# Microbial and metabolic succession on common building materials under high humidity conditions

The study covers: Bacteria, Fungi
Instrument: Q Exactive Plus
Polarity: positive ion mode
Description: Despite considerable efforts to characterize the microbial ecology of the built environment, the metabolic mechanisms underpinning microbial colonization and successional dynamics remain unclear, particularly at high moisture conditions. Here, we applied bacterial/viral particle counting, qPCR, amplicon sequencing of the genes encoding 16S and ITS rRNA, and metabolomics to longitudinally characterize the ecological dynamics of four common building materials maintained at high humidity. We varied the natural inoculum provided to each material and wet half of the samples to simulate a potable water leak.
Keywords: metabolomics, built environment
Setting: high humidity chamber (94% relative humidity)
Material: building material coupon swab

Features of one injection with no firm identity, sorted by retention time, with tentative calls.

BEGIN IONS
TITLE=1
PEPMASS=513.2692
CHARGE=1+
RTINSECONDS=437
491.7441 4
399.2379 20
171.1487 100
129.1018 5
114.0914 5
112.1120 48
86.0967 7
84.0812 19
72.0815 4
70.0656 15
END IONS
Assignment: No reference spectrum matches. Tentative formulas, best first: C27H37N4O6+ 0.12. Fragments with one fitting formula: 112.1120 C7H14N+, 86.0967 C5H12N+, 84.0812 C5H10N+, 70.0656 C4H8N+. Possible markers: 84.0812 (lysine or pipecolate immonium), 70.0656 (proline immonium).

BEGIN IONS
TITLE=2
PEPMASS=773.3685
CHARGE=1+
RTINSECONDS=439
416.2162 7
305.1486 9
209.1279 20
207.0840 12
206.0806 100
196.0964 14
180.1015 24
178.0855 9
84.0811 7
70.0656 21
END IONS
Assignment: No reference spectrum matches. No formula scored well. Fragments with one fitting formula: 84.0811 C5H10N+, 70.0656 C4H8N+. Possible markers: 70.0656 (proline immonium).

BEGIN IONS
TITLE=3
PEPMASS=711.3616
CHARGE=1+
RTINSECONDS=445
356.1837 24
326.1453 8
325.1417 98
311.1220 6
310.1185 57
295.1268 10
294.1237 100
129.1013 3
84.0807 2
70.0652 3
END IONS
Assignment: [2M+H]+ of C21H25NO4; best candidate, uncertain: Glaucine, COc1cc2c(cc1OC)-c1c(OC)c(OC)cc3c1C(C2)N(C)CC3. Another ion of the same compound would help confirm this. Confidence 0.55.
Peak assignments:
  m/z 294.1237 C19H18O3+•
  m/z 310.1185 C19H18O4+•
  m/z 325.1417 C20H21O4+
  m/z 356.1837 C21H26NO4+

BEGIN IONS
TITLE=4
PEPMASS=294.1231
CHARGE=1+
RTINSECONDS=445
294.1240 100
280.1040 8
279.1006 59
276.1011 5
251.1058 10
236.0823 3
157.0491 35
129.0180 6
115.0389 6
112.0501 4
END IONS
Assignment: Ion formula probably C17H16N3O2+.

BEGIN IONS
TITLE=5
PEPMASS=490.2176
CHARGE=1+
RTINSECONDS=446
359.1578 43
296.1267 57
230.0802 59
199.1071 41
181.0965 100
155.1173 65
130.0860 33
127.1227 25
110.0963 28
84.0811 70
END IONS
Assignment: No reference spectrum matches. No formula scored well. Fragments with one fitting formula: 130.0860 C6H12NO2+, 127.1227 C7H15N2+, 110.0963 C7H12N+, 84.0811 C5H10N+. Possible markers: 84.0811 (lysine or pipecolate immonium).

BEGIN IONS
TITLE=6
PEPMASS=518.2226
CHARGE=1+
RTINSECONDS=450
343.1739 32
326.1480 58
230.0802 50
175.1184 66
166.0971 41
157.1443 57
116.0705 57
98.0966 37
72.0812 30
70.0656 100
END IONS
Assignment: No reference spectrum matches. No formula scored well. Fragments with one fitting formula: 166.0971 C8H12N3O+, 157.1443 C7H17N4+, 116.0705 C5H10NO2+, 98.0966 C6H12N+, 72.0812 C4H10N+, 70.0656 C4H8N+. Possible markers: 70.0656 (proline immonium).

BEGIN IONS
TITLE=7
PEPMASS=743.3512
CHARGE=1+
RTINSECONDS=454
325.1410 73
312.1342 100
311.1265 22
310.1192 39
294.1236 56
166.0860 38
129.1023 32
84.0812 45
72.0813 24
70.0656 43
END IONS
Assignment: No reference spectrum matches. No formula scored well. Fragments with one fitting formula: 129.1023 C6H13N2O+, 84.0812 C5H10N+, 72.0813 C4H10N+, 70.0656 C4H8N+. Possible markers: 84.0812 (lysine or pipecolate immonium), 70.0656 (proline immonium).

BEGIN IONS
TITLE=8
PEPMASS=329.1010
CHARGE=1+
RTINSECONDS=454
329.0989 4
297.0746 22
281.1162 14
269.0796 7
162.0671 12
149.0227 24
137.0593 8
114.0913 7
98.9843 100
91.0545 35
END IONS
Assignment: Ion formula C18H17O6+; adduct and structure open. Another ion of the same compound would help confirm this.

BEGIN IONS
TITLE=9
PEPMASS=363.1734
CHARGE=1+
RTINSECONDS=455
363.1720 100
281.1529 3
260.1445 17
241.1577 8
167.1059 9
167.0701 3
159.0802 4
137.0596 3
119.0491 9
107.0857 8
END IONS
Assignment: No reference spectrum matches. Tentative formulas, best first: C19H27N2O3S+ 0.15. Fragments with one fitting formula: 107.0857 C8H11+.

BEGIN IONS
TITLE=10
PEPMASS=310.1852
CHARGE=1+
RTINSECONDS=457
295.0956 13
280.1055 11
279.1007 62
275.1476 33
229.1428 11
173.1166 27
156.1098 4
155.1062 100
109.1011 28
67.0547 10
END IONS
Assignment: Tentatively the lipid MG 10:1;O3 (C13H24O7, [M+NH4]+). Confidence 0.58.
Peak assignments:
  m/z 67.0547 C5H7+
  m/z 109.1011 C8H13+
  m/z 155.1062 C9H15O2+
  m/z 173.1166 C9H17O3+
  m/z 229.1428 C12H21O4+ loss of CH7NO3
  m/z 275.1476 C13H23O6+ loss of H2O + NH3

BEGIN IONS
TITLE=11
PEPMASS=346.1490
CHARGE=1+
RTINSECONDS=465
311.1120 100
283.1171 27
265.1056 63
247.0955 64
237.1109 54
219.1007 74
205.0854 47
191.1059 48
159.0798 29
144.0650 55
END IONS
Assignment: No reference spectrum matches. Tentative formulas, best first: C15H24NO8+ 0.87. The first would be C15H20O8 as [M+NH4]+. Assuming C15H24NO8+: assigned ions: 311.1120 C15H19O7+, 283.1171 C14H19O6+, 247.0955 C14H15O4+, 237.1109 C13H17O4+, 219.1007 C13H15O3+, 205.0854 C12H13O3+, 191.1059 C12H15O2+, 159.0798 C11H11O+. Neutral losses: H2O + NH3 to 311.1120.

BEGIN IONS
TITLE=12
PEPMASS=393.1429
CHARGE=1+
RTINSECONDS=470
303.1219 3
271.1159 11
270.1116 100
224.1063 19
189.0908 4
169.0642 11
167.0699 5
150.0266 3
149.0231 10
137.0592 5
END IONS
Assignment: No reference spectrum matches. Tentative formulas, best first: C22H21N2O5+ 0.76; C14H25N4O7S+ 0.08. The first would be C22H20N2O5 as [M+H]+. Assuming C22H21N2O5+: fragments: 270.1116 C16H16NO3+, 224.1063 C15H14NO+, 169.0642 C12H9O+, 167.0699 C9H11O3+, 149.0231 C8H5O3+, 137.0592 C8H9O2+.

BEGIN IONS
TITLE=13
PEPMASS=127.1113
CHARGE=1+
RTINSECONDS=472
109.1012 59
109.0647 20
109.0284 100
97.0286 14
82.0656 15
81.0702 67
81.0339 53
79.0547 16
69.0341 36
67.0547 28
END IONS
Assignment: Ion C8H15O+, likely [M+H]+ of C8H14O; structure open. Confidence 0.81.
Peak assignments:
  m/z 67.0547 C5H7+ loss of C3H8O
  m/z 69.0341 C4H5O+ loss of C4H10
  m/z 79.0547 C6H7+ loss of C2H8O
  m/z 81.0702 C6H9+ loss of C2H6O
  m/z 109.1012 C8H13+ loss of H2O

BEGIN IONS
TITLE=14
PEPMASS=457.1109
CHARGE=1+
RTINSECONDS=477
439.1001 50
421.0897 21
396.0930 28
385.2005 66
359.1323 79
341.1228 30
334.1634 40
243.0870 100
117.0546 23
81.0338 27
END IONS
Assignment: [M+H]+ of C17H21N4O9P, probably flavin mononucleotide, Cc1cc2nc3c(O)nc(=O)nc-3n(CC(O)C(O)C(O)COP(=O)(O)O)c2cc1C. Class: Pteridines and derivatives. Confidence 0.84.
Structure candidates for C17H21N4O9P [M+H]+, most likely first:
  flavin mononucleotide, Cc1cc2nc3c(O)nc(=O)nc-3n(CC(O)C(O)C(O)COP(=O)(O)O)c2cc1C: 0.84
  Cc1cc2nc3c(=O)[nH]c(=O)nc-3n(CC(O)C(OP(=O)(O)O)C(O)CO)c2cc1C: 0.03
  other: 0.13
Peak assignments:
  m/z 81.0338 C5H5O+
  m/z 117.0546 C5H9O3+
  m/z 334.1634 C16H22N4O4+•
  m/z 421.0897 C17H18N4O7P+ loss of 2 H2O
  m/z 439.1001 C17H20N4O8P+ loss of H2O

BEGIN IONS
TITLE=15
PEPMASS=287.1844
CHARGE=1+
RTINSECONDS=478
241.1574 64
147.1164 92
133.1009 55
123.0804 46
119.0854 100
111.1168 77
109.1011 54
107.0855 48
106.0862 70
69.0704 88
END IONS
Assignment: Ion formula C15H27O5+; adduct and structure open. This scan alone may not settle the call. Confidence 0.96.
Peak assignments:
  m/z 69.0704 C5H9+
  m/z 107.0855 C8H11+
  m/z 109.1011 C8H13+
  m/z 111.1168 C8H15+
  m/z 119.0854 C9H11+
  m/z 123.0804 C8H11O+
  m/z 133.1009 C10H13+
  m/z 147.1164 C11H15+

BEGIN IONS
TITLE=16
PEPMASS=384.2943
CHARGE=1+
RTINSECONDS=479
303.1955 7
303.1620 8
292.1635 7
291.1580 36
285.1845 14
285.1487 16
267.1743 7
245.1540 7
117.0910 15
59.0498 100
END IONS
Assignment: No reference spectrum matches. No formula scored well. Fragments with one fitting formula: 117.0910 C6H13O2+, 59.0498 C3H7O+.

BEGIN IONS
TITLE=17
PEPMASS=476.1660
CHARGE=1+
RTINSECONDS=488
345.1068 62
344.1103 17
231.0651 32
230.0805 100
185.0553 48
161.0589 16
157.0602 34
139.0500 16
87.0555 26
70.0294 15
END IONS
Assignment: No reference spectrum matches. No formula scored well. Fragments with one fitting formula: 157.0602 C6H9N2O3+, 139.0500 C6H7N2O2+, 87.0555 C3H7N2O+, 70.0294 C3H4NO+.

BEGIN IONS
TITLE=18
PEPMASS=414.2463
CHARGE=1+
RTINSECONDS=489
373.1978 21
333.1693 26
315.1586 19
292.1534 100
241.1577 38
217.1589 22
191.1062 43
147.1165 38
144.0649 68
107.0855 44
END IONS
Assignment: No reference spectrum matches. No formula scored well. Fragments with one fitting formula: 147.1165 C11H15+, 144.0649 C6H10NO3+, 107.0855 C8H11+.

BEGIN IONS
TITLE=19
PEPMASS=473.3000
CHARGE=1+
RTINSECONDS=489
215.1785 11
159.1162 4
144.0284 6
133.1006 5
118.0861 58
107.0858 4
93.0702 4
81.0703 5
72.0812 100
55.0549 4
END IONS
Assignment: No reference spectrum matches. Tentative formulas, best first: C27H41N2O5+ 0.38. Fragments with one fitting formula: 118.0861 C5H12NO2+, 72.0812 C4H10N+.

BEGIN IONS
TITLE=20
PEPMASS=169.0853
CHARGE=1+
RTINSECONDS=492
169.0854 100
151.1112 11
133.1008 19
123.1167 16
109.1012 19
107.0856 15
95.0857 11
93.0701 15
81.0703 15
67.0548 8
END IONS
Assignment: Ion C9H13O3+, likely [M+H]+ of C9H12O3; structure open. Confidence 0.77.
Peak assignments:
  m/z 67.0548 C5H7+
  m/z 81.0703 C6H9+ loss of C3H4O3
  m/z 93.0701 C7H9+ loss of C2H4O3
  m/z 95.0857 C7H11+ loss of C2H2O3
  m/z 107.0856 C8H11+ loss of CH2O3
  m/z 169.0854 precursor

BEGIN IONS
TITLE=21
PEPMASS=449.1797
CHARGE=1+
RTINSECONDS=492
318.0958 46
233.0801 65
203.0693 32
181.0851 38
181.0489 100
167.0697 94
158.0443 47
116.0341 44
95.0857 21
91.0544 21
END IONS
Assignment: Ion formula probably C23H29O9+. Confidence 0.61.
Peak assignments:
  m/z 91.0544 C7H7+
  m/z 95.0857 C7H11+
  m/z 167.0697 C9H11O3+
  m/z 181.0489 C9H9O4+
  m/z 181.0851 C10H13O3+
  m/z 203.0693 C12H11O3+
  m/z 233.0801 C13H13O4+
  m/z 318.0958 C13H18O9+•

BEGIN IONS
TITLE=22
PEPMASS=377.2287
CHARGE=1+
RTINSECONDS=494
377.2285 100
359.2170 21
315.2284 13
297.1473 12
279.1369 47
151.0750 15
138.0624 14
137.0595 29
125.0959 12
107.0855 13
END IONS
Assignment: Ion formula probably C20H34NaO5+. Confidence 0.89.
Peak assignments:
  m/z 107.0855 C8H11+
  m/z 125.0959 C8H13O+
  m/z 137.0595 C8H9O2+
  m/z 151.0750 C9H11O2+
  m/z 315.2284 C19H32NaO2+ loss of CH2O3
  m/z 377.2285 precursor

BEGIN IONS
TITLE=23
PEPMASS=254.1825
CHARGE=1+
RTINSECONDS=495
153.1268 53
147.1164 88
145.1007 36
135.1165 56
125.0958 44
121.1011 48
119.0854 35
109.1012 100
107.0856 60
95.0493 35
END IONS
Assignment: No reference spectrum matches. No formula scored well.

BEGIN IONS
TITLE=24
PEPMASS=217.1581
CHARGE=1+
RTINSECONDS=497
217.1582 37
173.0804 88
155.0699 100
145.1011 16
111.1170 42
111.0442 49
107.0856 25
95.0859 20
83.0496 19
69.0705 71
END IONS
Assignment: Ion formula probably C15H21O+. Confidence 0.84.
Peak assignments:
  m/z 69.0705 C5H9+
  m/z 83.0496 C5H7O+
  m/z 95.0859 C7H11+
  m/z 107.0856 C8H11+
  m/z 111.1170 C8H15+
  m/z 145.1011 C11H13+ loss of C4H8O
  m/z 217.1582 precursor

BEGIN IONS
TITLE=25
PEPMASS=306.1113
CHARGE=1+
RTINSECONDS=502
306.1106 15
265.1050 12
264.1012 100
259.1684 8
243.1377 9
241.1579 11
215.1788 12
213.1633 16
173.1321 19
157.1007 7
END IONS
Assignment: Ion formula probably C19H16NO3+. Confidence 0.61.
Peak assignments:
  m/z 264.1012 C17H14NO2+ loss of C2H2O
  m/z 306.1106 precursor

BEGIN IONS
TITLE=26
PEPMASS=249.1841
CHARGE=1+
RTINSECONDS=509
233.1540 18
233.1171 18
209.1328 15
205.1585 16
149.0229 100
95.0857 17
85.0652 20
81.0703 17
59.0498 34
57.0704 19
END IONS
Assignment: Ion formula probably C16H25O2+. Confidence 0.83.
Structure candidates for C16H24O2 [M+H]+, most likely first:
  C=C(C(=O)OC)C1CCC2(C)CCCC(C)=C2C1: 0.09
  Methyl artemisinate, C=C(C(=O)OC)C1CCC(C)C2CCC(C)=CC12: 0.03
  C=C1CC(OC(C)=O)C(C)(C)CC2=C(C)CCC12: 0.03
  other: 0.85
Peak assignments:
  m/z 57.0704 C4H9+
  m/z 59.0498 C3H7O+
  m/z 81.0703 C6H9+
  m/z 85.0652 C5H9O+
  m/z 95.0857 C7H11+
  m/z 205.1585 C14H21O+ loss of C2H4O
  m/z 233.1540 C15H21O2+ loss of CH4

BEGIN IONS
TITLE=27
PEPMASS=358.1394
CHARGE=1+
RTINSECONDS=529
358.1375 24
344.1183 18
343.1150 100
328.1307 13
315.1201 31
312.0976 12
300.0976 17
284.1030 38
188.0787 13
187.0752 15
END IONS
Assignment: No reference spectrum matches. Tentative formulas, best first: C18H20N3O5+ 0.14. Neutral losses: CH2O to 328.1307, C2H6O to 312.0976.

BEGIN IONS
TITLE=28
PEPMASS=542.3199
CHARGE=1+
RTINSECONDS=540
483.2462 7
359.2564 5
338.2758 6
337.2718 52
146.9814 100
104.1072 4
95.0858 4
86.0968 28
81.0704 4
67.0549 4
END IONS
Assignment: Likely the lipid LPC 18:2 (C26H50NO7P, [M+Na]+). Confidence 0.81.
Peak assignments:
  m/z 81.0704 C6H9+
  m/z 86.0968 C5H12N+
  m/z 146.9814 C2H5NaO4P+
  m/z 337.2718 C19H38NaO3+
  m/z 483.2462 C23H41NaO7P+ loss of C3H9N

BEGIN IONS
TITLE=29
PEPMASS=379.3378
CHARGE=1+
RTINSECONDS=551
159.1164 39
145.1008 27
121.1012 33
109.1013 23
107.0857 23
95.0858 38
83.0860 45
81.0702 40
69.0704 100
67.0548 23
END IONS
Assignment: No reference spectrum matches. Tentative formulas, best first: C25H47S+ 0.44. Fragments with one fitting formula: 159.1164 C12H15+, 145.1008 C11H13+, 121.1012 C9H13+, 109.1013 C8H13+, 107.0857 C8H11+, 95.0858 C7H11+, 83.0860 C6H11+, 81.0702 C6H9+, 69.0704 C5H9+, 67.0548 C5H7+.

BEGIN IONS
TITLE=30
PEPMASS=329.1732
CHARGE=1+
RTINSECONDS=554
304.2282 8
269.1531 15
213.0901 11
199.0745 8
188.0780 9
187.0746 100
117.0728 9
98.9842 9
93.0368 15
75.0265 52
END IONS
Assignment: Ion formula probably C20H25O4+. Confidence 0.90.
Peak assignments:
  m/z 187.0746 C12H11O2+
  m/z 199.0745 C13H11O2+
  m/z 213.0901 C14H13O2+
  m/z 269.1531 C18H21O2+ loss of C2H4O2

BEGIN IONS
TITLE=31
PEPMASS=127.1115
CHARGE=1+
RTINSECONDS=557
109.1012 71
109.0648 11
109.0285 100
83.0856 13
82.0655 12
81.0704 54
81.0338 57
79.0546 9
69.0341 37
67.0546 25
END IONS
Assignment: Ion C8H15O+, likely [M+H]+ of C8H14O; structure open. This scan alone may not settle the call. Confidence 0.88.
Peak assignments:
  m/z 67.0546 C5H7+ loss of C3H8O
  m/z 69.0341 C4H5O+ loss of C4H10
  m/z 79.0546 C6H7+ loss of C2H8O
  m/z 81.0704 C6H9+ loss of C2H6O
  m/z 83.0856 C6H11+ loss of C2H4O
  m/z 109.1012 C8H13+ loss of H2O

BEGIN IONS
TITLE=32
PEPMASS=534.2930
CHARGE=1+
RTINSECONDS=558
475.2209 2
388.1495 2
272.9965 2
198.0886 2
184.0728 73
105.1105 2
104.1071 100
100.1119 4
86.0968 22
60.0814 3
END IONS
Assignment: Tentatively the lipid LPC 16:0 (C24H50NO7P, [M+K]+). Confidence 0.55.
Peak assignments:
  m/z 86.0968 C5H12N+
  m/z 104.1071 C5H14NO+

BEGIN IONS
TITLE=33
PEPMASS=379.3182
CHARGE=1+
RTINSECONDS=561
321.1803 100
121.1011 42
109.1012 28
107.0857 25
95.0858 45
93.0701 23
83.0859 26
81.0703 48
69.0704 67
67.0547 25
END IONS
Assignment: Ion formula probably C24H43O3+. Another ion of the same compound would help confirm this. Confidence 0.59.
Peak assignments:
  m/z 67.0547 C5H7+
  m/z 69.0704 C5H9+
  m/z 81.0703 C6H9+
  m/z 83.0859 C6H11+
  m/z 93.0701 C7H9+
  m/z 95.0858 C7H11+
  m/z 107.0857 C8H11+
  m/z 109.1012 C8H13+
  m/z 121.1011 C9H13+

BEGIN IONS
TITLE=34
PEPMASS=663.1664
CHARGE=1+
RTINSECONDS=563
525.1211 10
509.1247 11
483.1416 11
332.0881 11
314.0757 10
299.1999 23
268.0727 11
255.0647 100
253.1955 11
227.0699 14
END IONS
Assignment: Ion formula probably C34H31O14+. Confidence 0.70.
Structure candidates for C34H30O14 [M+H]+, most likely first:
  Viriditoxin, COC(=O)CC1Cc2cc3c(-c4c(OC)cc(O)c5c(O)c6c(cc45)CC(CC(=O)OC)OC6=O)c(OC)cc(O)c3c(O)c2C(=O)O1: 0.22
  other: 0.78
Peak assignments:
  m/z 227.0699 C14H11O3+
  m/z 255.0647 C15H11O4+
  m/z 268.0727 C16H12O4+•
  m/z 332.0881 C17H16O7+•
  m/z 483.1416 C29H23O7+
  m/z 509.1247 C30H21O8+
  m/z 525.1211 C23H25O14+
